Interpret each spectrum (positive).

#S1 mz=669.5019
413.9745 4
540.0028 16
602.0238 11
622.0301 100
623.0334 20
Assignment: Reads as siloxane background ion. This scan alone may not settle the call. Estimated probability 0.91. Elutes at 12.9 min.

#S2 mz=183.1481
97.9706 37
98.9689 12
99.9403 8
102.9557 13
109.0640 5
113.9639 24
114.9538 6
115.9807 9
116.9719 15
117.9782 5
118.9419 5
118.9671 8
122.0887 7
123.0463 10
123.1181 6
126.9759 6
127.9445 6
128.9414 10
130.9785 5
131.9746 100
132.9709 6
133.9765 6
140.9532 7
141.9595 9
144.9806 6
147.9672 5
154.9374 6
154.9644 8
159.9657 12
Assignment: Reads as inorganic or metal-containing ion. This scan alone may not settle the call. Estimated probability 0.77. Elutes at 13.1 min.

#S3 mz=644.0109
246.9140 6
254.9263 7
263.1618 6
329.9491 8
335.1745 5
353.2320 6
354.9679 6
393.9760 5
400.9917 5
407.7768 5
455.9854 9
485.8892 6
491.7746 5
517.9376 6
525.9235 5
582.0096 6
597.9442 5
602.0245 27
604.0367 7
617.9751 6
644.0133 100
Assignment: Reads as inorganic or metal-containing ion. Estimated probability 0.65. Elutes at 13.2 min.

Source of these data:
Sample origin: Atta texana
Instrument: maXis
Sample metadata: material: fungus garden; extract: dichloromethane-methanol (2:1); setting: fungus garden layer A; method: C18 reversed phase LC, maXis Q-TOF, ESI positive
Data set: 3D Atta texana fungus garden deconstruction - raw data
